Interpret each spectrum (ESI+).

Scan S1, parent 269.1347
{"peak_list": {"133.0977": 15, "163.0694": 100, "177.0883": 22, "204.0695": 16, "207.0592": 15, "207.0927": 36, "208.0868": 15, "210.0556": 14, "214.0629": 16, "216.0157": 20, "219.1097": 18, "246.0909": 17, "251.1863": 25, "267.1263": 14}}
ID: Tentative composition C10H17N6O3+. Possibly formed in the source. Some main peaks are unassigned, so the spectrum may be mixed. RT 4.5 min.

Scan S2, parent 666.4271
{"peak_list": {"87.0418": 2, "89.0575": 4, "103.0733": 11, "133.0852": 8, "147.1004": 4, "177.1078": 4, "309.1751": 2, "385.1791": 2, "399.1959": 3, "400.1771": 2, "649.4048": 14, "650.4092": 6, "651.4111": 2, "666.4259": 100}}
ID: Fragments: 147.1004 C7H15O3+, 133.0852 C6H13O3+. Tentative composition C29H64NO15+. RT 4.5 min.

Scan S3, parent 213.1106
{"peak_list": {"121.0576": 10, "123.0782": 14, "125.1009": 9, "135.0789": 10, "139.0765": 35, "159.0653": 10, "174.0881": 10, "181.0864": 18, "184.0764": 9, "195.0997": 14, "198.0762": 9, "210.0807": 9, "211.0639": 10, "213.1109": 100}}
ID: Precursor loses H2O to 195.0997. Tentative composition C11H17O4+. A better scan would help confirm this. RT 4.6 min.

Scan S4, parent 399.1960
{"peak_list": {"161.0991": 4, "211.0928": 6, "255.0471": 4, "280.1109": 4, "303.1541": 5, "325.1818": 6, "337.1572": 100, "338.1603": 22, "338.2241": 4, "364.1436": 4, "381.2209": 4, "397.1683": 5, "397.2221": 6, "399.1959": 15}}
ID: Tentatively COCN(CO)c1nc(N(COC)COC)nc(N(COC)COC)n1 (C14H28N6O6, [M+Na]+). Another ion of the same compound would help confirm this. RT 4.6 min.

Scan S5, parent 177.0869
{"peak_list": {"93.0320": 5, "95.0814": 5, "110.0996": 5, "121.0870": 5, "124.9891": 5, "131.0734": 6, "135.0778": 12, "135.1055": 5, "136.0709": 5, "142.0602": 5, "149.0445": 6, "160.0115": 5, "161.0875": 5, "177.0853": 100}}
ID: Tentative composition C6H13N2O4+. Possibly formed in the source. RT 4.6 min.

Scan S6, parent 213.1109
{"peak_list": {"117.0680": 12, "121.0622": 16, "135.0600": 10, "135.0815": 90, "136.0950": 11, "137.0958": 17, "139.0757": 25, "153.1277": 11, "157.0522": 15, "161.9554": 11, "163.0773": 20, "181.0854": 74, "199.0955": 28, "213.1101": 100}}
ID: Tentative composition C11H17O4+. A better scan would help confirm this. RT 4.6 min.

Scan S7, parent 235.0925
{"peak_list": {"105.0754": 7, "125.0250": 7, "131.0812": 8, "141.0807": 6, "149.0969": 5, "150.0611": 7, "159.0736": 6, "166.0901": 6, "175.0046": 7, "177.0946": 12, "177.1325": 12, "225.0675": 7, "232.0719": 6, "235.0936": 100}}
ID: Tentative composition C11H16NaO4+. Another ion of the same compound would help confirm this. RT 4.6 min.

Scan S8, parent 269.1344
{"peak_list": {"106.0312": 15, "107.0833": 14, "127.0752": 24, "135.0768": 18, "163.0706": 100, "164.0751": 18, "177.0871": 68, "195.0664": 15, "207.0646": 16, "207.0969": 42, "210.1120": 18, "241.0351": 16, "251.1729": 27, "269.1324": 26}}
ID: By mass alone: 127.0752 C7H11O2+. Formula: undetermined. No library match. RT 4.6 min.

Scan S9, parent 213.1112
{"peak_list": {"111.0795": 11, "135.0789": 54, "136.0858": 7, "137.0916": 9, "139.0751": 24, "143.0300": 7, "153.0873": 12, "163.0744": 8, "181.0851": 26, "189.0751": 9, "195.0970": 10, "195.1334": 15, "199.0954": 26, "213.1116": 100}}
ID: Precursor loses CH4O to 181.0851. Peaks explained: 199.0954 C10H15O4+, 181.0851 C10H13O3+, 139.0751 C8H11O2+, 135.0789 C9H11O+. Tentative composition C11H17O4+. RT 4.6 min.

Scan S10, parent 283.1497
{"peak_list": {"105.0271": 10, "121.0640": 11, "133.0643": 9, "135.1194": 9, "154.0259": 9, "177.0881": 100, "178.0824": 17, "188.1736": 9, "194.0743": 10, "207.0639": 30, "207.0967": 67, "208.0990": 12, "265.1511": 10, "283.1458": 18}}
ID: Tentative composition C11H19N6O3+. Possibly formed in the source. RT 4.6 min.

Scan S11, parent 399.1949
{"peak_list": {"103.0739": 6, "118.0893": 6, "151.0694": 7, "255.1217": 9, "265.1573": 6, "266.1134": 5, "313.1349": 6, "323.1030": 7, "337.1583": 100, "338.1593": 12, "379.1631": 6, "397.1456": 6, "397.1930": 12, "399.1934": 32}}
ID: Composition C14H28N6NaO6+; not identified further. Another ion of the same compound would help confirm this. RT 4.6 min.

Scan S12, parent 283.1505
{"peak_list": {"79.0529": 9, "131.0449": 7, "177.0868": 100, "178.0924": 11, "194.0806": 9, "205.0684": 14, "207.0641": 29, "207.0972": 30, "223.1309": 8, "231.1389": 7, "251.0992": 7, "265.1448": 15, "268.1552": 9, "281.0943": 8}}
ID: Tentative composition C11H19N6O3+. Possibly formed in the source. RT 4.6 min.

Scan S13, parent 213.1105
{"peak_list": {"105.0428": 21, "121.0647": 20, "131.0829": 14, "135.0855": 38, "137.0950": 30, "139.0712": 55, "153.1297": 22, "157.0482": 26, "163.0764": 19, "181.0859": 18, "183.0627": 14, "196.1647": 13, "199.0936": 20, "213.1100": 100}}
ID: Precursor loses C4H8 to 157.0482. Tentative composition C11H17O4+. A better scan would help confirm this. RT 4.6 min.

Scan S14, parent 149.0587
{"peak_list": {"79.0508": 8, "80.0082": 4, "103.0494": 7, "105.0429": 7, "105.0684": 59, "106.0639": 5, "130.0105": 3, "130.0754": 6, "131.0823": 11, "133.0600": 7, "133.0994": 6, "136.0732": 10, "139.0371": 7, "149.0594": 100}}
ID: Precursor loses CO2 to 105.0684. Tentative composition C9H9O2+. A better scan would help confirm this. RT 4.6 min.

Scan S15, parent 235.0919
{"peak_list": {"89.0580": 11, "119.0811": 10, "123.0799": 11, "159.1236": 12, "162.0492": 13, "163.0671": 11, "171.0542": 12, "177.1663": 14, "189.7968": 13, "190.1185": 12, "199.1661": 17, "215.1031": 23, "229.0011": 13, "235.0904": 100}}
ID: By mass alone: 123.0799 C8H11O+, 119.0811 C4H11N2O2+. Formula: undetermined. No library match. RT 4.6 min.

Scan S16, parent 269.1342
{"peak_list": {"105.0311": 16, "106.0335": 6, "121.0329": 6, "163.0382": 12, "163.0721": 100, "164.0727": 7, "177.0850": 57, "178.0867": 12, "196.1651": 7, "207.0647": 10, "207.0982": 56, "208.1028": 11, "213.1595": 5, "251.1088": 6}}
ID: Tentative composition C10H17N6O3+. Possibly formed in the source. RT 4.6 min.

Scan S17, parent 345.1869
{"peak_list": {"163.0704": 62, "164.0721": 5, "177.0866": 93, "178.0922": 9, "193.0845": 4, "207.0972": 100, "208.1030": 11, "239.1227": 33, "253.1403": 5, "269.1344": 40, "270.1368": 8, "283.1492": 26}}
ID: Composition C13H25N6O5+; not identified further. Another ion of the same compound would help confirm this. RT 4.7 min.

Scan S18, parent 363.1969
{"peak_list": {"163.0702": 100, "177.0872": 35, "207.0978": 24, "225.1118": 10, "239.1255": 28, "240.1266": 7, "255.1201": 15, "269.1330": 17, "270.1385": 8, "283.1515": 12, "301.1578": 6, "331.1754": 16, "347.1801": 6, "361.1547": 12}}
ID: Main product ions: 269.1330 C10H17N6O3+, 177.0872 C7H9N6+, 163.0702 C5H11N2O4+. Tentatively COCN(CO)c1nc(N(CO)COC)nc(N(COC)COC)n1 or a related isomer (C13H26N6O6, [M+H]+). Likely class: Organonitrogen compounds. RT 4.7 min.
Candidates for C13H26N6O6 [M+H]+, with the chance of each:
- COCN(CO)c1nc(N(CO)COC)nc(N(COC)COC)n1 (0.27)
- COCN(COC)c1nc(N(CO)CO)nc(N(COC)COC)n1 (0.08)
- COCN(CO)c1nc(N(COC)COC)nc(N(CO)C(C)O)n1 (0.04)
- none of these (0.61)

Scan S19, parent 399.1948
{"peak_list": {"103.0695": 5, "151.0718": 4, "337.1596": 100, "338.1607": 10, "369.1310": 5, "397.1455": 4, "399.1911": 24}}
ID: Composition C14H28N6NaO6+; not identified further. Another ion of the same compound would help confirm this. RT 4.7 min.

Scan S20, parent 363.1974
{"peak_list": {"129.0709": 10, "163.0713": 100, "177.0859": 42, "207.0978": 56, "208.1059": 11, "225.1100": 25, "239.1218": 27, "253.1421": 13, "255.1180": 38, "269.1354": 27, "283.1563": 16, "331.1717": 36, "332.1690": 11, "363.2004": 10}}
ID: Fragment formulas: 177.0859 C6H13N2O4+, 163.0713 C6H7N6+. Ion C13H27N6O6+, likely [M+H]+ of C13H26N6O6; structure open. RT 4.7 min.
Candidates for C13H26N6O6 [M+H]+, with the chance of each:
- COCN(COC)c1nc(N(CO)CO)nc(N(COC)COC)n1 (0.29)
- COCN(CO)c1nc(N(COC)COC)nc(N(CO)C(C)O)n1 (0.18)
- COCN(CO)c1nc(N(CO)COC)nc(N(COC)COC)n1 (0.11)
- COC(C)(C)N(c1nc(N(CO)CO)nc(N(CO)CO)n1)C(C)O (0.04)
- none of these (0.38)

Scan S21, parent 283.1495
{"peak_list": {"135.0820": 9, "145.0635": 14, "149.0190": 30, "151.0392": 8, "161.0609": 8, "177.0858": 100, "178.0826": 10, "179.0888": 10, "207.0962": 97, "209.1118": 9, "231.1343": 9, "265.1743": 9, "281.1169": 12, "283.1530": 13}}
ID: Tentative composition C11H19N6O3+. Possibly formed in the source. RT 4.7 min.

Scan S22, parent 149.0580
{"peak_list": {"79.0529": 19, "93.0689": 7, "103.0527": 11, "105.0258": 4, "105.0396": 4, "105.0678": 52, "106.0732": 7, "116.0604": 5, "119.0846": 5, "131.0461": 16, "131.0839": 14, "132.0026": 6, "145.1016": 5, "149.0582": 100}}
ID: Precursor loses H2O to 131.0461, CO2 to 105.0678, CH2O2 to 103.0527. Peaks explained: 103.0527 C8H7+, 93.0689 C7H9+, 79.0529 C6H7+. Ion C9H9O2+, likely [M+H]+ of C9H8O2; structure open. RT 4.7 min.

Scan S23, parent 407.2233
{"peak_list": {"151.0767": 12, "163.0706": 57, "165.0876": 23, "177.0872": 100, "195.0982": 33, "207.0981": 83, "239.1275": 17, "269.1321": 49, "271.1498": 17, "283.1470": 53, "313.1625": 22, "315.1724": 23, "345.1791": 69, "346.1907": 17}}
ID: Peaks explained: 269.1321 C9H21N2O7+, 207.0981 C8H11N6O+, 177.0872 C7H9N6+. Tentative composition C15H31N6O7+. RT 4.7 min.
Candidates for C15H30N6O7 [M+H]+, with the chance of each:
- COCOCN(COC)c1nc(N(CO)COC)nc(N(COC)COC)n1 (0.26)
- none of these (0.74)

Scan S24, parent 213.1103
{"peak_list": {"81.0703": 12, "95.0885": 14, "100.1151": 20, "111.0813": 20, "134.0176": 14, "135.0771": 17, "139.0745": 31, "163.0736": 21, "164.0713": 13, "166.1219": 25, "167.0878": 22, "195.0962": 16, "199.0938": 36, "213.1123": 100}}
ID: Formula: undetermined. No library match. RT 4.7 min.

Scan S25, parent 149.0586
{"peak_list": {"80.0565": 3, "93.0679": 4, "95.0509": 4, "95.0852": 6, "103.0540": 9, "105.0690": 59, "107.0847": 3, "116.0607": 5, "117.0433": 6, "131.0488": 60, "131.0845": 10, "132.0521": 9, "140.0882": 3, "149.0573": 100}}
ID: Precursor loses CO2 to 105.0690. Ion C9H9O2+, likely [M+H]+ of C9H8O2; structure open. RT 4.7 min.

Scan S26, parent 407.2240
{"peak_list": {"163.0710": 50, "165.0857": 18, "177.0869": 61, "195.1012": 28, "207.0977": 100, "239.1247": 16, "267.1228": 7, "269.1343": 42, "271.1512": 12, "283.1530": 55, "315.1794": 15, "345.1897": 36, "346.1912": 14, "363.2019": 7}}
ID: Ion C15H31N6O7+, likely [M+H]+ of C15H30N6O7; structure open. RT 4.7 min.
Candidates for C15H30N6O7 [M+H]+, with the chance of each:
- COCOCN(COC)c1nc(N(CO)COC)nc(N(COC)COC)n1 (0.49)
- none of these (0.51)

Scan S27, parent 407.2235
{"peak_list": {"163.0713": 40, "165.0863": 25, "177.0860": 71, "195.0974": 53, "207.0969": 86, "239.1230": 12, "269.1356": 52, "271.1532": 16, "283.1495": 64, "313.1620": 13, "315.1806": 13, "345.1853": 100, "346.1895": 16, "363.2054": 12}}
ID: Fragments: 345.1853 C13H25N6O5+, 195.0974 C7H11N6O+, 177.0860 C6H13N2O4+. Tentative composition C15H31N6O7+. RT 4.7 min.
Candidates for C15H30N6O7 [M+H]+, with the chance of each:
- COCOCN(COC)c1nc(N(CO)COC)nc(N(COC)COC)n1 (0.26)
- none of these (0.74)

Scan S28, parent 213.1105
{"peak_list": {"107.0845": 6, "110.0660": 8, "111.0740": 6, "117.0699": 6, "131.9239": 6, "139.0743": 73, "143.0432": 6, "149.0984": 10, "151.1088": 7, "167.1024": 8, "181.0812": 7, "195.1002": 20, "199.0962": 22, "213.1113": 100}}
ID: By mass alone: 107.0845 C8H11+. Formula: undetermined. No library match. RT 4.7 min.

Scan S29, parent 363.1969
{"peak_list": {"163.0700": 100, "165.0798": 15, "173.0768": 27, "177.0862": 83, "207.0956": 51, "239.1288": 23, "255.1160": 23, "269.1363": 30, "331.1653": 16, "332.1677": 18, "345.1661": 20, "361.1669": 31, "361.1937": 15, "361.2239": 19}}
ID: Ion C13H27N6O6+, likely [M+H]+ of C13H26N6O6; structure open. Likely class: Organonitrogen compounds. A better scan would help confirm this. RT 4.7 min.
Candidates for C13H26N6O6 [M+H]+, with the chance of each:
- COCN(CO)c1nc(N(CO)COC)nc(N(COC)COC)n1 (0.38)
- COCN(COC)c1nc(N(CO)CO)nc(N(COC)COC)n1 (0.07)
- COCN(CO)c1nc(N(COC)COC)nc(N(CO)C(C)O)n1 (0.03)
- none of these (0.52)

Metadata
Organism listed for the study: Sediment community
Acquired on: maXis
Study design: Standards and controls accompanying a study of the metabolome of Belizean sediment. The runs include pure compound standards, a resin blank and sediment extracts made with different solvents.
Method: maXis
Material: sediment extract
Extract: ethyl acetate
Title: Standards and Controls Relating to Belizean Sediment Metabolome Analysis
